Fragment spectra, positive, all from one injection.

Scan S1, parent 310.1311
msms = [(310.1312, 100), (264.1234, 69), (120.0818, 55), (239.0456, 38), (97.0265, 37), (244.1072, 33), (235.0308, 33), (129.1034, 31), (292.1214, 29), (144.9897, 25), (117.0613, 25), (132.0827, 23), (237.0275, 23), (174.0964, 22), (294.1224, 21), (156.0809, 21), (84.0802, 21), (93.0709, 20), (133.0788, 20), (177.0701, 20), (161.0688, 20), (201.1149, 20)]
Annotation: Tentative composition C15H20NO6+. This scan alone may not settle the call. Retention 99 s.

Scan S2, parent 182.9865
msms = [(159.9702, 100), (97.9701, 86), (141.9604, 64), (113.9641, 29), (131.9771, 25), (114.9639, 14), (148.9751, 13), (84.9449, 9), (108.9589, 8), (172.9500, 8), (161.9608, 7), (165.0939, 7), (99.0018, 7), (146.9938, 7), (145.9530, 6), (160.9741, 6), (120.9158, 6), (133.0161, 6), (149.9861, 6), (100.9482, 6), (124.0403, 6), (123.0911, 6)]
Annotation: Likely inorganic or metal-containing ion. Retention 101 s.

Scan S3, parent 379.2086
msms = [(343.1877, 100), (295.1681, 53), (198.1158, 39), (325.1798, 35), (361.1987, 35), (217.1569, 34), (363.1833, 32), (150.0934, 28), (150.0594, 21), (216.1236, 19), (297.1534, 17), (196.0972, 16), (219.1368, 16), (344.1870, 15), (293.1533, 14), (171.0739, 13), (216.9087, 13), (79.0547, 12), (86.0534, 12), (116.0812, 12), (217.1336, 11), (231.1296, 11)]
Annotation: Tentative composition C16H31N2O8+. This scan alone may not settle the call. Retention 100 s.
Annotated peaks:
- 79.0547: C6H7+
- 196.0972: C10H14NO3+
- 198.1158: C13H14N2+•
- 216.1236: C10H18NO4+
- 217.1569: C10H21N2O3+
- 295.1681: C15H23N2O4+ (CH8O4 lost)
- 343.1877: C16H27N2O6+ (2 H2O lost)
- 361.1987: C16H29N2O7+ (H2O lost)

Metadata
Source: Homo sapiens
MS platform: maXis
Cesarean delivery: No
Treatment: antibiotic use: Never
Clinical group: rotavirus vaccine responder
Material: stool
Extract: 90% ethanol
Title: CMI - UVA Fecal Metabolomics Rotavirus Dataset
